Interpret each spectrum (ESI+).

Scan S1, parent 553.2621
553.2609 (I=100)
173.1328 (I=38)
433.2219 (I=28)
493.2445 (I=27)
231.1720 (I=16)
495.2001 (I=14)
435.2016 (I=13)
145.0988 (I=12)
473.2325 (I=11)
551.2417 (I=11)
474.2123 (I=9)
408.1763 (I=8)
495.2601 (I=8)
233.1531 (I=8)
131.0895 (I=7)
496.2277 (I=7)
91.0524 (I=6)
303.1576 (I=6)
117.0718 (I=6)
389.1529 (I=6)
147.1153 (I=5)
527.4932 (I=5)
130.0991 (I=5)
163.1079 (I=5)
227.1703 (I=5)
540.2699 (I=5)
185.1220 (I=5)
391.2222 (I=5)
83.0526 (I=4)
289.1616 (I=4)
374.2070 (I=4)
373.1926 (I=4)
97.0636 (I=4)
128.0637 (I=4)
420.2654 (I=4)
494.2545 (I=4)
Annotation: Ion formula probably C26H42NaO11+. Retention 306 s.
Peak formulas, by exact mass: 97.0636 C6H9O+; 173.1328 C13H17+; 231.1720 C14H24NaO+; 233.1531 C15H21O2+; 289.1616 C12H26NaO6+; 374.2070 C20H31NaO5+•; 408.1763 C19H29NaO8+•; 433.2219 C24H33O7+ loss of C2H9NaO4; 435.2016 C23H31O8+ loss of C3H11NaO3; 473.2325 C21H38NaO10+ loss of C5H4O; 493.2445 C26H37O9+ loss of H5NaO2; 495.2601 C26H39O9+ loss of H3NaO2; 553.2609 C26H42NaO11+ (precursor)

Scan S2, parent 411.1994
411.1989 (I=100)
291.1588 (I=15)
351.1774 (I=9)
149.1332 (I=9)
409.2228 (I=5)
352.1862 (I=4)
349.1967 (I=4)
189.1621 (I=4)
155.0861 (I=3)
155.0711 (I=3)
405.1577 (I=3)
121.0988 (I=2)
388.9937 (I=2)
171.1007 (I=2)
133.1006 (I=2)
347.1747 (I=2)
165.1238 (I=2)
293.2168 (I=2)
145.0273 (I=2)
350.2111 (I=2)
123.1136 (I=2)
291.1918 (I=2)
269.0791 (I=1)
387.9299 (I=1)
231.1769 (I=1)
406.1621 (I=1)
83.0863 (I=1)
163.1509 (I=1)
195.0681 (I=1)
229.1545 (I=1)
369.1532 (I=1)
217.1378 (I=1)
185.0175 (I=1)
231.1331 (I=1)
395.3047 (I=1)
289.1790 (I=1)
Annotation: Ion formula probably C19H32NaO8+. Retention 307 s.
Peak formulas, by exact mass: 83.0863 C6H11+; 133.1006 C10H13+; 145.0273 C9H5O2+; 149.1332 C11H17+; 155.0861 C12H11+; 165.1238 C9H18NaO+; 171.1007 C9H15O3+; 229.1545 C14H22NaO+ loss of C5H10O7; 289.1790 C18H25O3+ loss of CH7NaO5; 291.1588 C17H23O4+ loss of C2H9NaO4; 291.1918 C16H28NaO3+ loss of C3H4O5; 349.1967 C18H30NaO5+ loss of CH2O3; 351.1774 C17H28NaO6+ loss of C2H4O2; 369.1532 C16H26NaO8+ loss of C3H6; 411.1989 C19H32NaO8+ (precursor)

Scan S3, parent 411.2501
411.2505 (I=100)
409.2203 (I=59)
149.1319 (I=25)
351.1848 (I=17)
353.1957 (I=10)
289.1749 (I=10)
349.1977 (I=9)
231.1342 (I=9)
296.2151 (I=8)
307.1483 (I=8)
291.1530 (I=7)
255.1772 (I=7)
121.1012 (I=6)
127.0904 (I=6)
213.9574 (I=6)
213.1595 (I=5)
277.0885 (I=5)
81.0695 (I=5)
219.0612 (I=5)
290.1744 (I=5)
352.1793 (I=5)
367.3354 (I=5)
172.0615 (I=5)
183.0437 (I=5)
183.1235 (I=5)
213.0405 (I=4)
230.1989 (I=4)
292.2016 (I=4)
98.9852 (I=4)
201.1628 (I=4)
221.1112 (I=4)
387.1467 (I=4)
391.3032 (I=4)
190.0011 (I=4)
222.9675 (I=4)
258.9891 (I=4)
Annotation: Ion formula probably C24H36NaO4+. Retention 309 s.

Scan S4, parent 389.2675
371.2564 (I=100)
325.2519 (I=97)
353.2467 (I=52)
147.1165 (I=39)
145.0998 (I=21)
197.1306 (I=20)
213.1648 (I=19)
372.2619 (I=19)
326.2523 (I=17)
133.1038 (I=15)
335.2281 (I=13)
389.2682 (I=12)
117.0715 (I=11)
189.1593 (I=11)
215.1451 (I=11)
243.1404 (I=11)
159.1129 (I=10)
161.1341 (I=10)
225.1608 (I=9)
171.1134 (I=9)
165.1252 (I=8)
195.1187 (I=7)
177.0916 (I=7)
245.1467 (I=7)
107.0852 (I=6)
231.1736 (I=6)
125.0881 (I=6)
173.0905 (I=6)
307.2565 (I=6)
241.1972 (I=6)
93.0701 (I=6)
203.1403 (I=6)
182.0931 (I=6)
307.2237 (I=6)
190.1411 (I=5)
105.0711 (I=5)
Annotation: Ion formula C24H37O4+; adduct and structure open. This scan alone may not settle the call. Retention 310 s.
Chance of each structure for C24H36O4 [M+H]+: 3,12-Diketocholanic acid, CC(CCC(=O)O)C1CCC2C3CCC4CC(=O)CCC4(C)C3CC(=O)C12C (0.22); 9(11),(5beta)-Cholenic acid-3alpha-ol-12-one, CC(CCC(=O)O)C1CCC2C3CCC4CC(O)CCC4(C)C3=CC(=O)C12C (0.09); 3beta-Hydroxy-7-oxochol-5-en-24-oic Acid, CC(CCC(=O)O)C1CCC2C3C(=O)C=C4CC(O)CCC4(C)C3CCC12C (0.07); 3,11-Dioxo-5beta-cholan-24-oic Acid, CC(CCC(=O)O)C1CCC2C3CCC4CC(=O)CCC4(C)C3C(=O)CC12C (0.05); 3,7-Diketocholanic acid, CC(CCC(=O)O)C1CCC2C3C(=O)CC4CC(=O)CCC4(C)C3CCC12C (0.03); something else (0.54)
Peak formulas, by exact mass: 93.0701 C7H9+; 107.0852 C8H11+; 147.1165 C11H15+; 177.0916 C11H13O2+; 231.1736 C16H23O+ loss of C8H14O3; 325.2519 C23H33O+ loss of CH2O2 + H2O; 353.2467 C24H33O2+ loss of 2 H2O; 371.2564 C24H35O3+ loss of H2O; 389.2682 C24H37O4+ (precursor)

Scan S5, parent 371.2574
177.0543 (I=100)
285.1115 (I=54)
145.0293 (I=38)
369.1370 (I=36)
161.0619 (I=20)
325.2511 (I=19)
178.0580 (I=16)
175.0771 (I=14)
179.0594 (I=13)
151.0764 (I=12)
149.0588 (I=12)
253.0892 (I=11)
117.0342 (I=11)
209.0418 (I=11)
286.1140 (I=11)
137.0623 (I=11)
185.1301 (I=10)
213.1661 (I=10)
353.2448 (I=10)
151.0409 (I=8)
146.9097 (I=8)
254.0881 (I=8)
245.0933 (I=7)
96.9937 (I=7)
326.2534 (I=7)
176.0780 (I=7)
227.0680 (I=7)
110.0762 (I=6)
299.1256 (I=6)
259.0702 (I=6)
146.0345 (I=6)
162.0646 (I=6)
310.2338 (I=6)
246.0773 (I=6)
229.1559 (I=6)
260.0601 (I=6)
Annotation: Ion formula C24H35O3+; adduct and structure open. This scan alone may not settle the call. Retention 310 s.

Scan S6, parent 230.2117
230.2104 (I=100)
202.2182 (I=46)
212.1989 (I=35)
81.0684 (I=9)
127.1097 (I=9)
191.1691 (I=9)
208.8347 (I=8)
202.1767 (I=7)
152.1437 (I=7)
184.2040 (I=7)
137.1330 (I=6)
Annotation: Ion formula C13H28NO2+; adduct and structure open. This scan alone may not settle the call. Retention 310 s.

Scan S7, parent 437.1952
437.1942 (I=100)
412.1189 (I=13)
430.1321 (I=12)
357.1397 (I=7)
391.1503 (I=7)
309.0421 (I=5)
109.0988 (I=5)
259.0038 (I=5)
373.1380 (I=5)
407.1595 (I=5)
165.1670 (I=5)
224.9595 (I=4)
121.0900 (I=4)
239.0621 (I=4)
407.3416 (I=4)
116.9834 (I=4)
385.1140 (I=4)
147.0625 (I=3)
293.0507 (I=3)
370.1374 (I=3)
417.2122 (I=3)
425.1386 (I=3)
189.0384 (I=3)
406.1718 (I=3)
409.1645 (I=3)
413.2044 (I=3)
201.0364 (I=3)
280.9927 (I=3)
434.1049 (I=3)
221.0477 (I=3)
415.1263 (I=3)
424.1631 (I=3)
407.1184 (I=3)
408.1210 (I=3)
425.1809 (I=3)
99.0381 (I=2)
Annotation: Ion formula probably C24H30NaO6+. This scan alone may not settle the call. Retention 311 s.

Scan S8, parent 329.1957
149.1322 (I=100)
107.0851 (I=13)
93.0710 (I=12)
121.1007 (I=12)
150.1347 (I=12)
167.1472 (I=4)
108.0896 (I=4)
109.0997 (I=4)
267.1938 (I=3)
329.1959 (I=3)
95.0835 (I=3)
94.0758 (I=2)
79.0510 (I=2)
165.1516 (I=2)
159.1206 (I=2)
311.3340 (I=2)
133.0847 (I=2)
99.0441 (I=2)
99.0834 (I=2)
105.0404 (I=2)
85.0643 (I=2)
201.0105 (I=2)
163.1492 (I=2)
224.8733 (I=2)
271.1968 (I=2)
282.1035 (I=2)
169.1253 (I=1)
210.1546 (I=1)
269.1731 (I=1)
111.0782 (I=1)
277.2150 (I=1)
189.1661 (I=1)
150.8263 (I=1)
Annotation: Ion formula C17H29O6+; adduct and structure open. This scan alone may not settle the call. Retention 313 s.
Peak formulas, by exact mass: 107.0851 C8H11+; 121.1007 C9H13+; 149.1322 C11H17+ loss of C6H12O6; 329.1959 C17H29O6+ (precursor)

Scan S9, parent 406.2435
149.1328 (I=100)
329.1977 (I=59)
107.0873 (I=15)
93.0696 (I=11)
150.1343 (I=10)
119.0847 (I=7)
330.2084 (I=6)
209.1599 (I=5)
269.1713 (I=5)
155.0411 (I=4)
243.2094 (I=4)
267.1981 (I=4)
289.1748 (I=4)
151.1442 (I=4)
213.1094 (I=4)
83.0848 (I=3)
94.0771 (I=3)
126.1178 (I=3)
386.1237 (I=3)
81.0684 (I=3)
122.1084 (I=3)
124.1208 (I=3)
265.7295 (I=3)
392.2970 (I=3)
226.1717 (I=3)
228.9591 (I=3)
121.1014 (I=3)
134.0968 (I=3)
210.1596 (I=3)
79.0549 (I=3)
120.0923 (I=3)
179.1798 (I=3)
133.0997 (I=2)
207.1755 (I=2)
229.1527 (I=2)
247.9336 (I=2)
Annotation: Ion formula probably C19H36NO8+. This scan alone may not settle the call. Retention 314 s.
Peak formulas, by exact mass: 93.0696 C7H9+; 119.0847 C9H11+; 149.1328 C11H17+; 243.2094 C18H27+ loss of CH9NO8

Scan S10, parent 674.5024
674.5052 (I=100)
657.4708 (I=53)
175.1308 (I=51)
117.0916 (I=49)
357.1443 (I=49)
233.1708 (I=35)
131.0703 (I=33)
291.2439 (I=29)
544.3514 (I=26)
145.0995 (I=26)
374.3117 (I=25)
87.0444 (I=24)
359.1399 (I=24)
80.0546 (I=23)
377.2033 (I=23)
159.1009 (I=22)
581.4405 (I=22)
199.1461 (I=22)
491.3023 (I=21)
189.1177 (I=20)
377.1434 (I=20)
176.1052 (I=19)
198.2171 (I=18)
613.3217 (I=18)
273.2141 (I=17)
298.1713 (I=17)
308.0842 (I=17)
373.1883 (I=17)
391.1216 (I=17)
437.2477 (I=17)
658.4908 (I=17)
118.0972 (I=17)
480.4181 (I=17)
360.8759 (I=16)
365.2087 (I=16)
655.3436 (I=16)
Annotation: Ion formula probably C33H72NO12+. This scan alone may not settle the call. Retention 315 s.

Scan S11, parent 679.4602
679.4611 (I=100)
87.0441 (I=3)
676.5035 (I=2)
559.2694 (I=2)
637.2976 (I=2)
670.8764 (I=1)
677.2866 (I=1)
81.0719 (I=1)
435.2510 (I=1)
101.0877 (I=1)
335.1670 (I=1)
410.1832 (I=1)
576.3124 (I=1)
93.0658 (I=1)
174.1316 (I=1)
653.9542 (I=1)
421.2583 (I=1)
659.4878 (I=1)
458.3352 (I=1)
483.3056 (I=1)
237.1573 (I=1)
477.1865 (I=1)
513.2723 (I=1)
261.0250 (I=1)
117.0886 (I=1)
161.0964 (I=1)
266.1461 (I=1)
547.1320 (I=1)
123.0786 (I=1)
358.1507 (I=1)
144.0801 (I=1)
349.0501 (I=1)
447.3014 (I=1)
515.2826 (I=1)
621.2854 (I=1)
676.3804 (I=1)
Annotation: Ion formula probably C33H68NaO12+. Another ion of the same compound would help confirm this. Retention 315 s.

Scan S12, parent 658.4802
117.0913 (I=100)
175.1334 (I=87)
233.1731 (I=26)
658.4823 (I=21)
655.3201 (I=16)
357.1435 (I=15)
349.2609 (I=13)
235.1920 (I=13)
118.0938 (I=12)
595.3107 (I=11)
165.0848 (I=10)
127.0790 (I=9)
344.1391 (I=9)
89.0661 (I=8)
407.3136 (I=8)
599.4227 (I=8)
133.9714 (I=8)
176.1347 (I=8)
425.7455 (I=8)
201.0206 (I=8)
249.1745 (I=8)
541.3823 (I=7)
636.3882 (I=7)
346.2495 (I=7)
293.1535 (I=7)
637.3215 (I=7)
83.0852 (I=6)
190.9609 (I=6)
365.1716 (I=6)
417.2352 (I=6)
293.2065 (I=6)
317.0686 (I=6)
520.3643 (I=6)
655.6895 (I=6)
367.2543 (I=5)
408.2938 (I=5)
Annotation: Low-mass fragments fit 117.0913 C6H13O2+, 83.0852 C6H11+. No confident formula. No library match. Retention 316 s.

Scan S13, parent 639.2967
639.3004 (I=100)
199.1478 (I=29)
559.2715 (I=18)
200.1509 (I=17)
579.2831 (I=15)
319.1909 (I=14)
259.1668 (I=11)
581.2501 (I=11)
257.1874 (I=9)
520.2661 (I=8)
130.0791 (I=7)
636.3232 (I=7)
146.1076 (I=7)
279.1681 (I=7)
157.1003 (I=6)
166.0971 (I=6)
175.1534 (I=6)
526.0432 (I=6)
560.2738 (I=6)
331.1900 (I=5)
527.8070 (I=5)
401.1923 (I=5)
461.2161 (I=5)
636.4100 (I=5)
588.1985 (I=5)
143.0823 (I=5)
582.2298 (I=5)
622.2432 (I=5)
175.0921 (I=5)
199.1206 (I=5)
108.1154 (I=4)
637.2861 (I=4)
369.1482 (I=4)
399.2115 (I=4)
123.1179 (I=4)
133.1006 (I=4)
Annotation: Ion formula probably C30H48NaO13+. This scan alone may not settle the call. Retention 317 s.

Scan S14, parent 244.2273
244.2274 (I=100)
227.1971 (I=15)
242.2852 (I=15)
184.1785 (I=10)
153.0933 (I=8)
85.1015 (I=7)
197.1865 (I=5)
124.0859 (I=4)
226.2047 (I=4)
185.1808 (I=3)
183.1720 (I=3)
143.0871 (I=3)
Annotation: Ion formula probably C14H30NO2+. Retention 320 s.

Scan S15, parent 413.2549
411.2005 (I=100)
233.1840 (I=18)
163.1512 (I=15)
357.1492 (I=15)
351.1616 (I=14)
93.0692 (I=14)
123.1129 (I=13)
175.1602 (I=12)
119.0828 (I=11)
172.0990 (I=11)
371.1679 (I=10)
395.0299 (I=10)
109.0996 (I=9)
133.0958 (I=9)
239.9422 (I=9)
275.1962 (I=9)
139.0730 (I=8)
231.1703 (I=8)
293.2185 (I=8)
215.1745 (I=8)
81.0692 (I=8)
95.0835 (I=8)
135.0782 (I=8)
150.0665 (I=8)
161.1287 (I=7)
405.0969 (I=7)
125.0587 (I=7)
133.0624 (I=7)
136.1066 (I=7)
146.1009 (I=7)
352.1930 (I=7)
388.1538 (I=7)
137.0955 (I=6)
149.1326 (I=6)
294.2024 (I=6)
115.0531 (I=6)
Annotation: Ion formula probably C22H37O7+. This scan alone may not settle the call. Some main peaks are unassigned, so the spectrum may be mixed. Retention 321 s.

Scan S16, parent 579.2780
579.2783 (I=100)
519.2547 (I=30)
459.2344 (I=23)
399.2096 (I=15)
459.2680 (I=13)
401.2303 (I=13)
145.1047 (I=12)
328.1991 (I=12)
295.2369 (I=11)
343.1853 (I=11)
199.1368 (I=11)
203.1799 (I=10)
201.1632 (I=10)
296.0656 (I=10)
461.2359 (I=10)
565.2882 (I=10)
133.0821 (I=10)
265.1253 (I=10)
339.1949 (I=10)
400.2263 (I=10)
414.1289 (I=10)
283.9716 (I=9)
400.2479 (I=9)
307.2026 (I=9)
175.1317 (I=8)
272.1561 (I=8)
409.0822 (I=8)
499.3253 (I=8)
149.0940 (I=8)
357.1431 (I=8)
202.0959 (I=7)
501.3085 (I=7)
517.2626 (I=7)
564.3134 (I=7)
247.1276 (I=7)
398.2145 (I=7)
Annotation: Ion formula probably C28H44NaO11+. Retention 321 s.

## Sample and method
Species: Homo sapiens
Instrument: maXis
Study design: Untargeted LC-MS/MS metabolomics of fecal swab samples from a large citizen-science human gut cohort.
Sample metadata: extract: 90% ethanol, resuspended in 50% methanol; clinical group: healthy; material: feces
Title: AmericanGut3K dataset
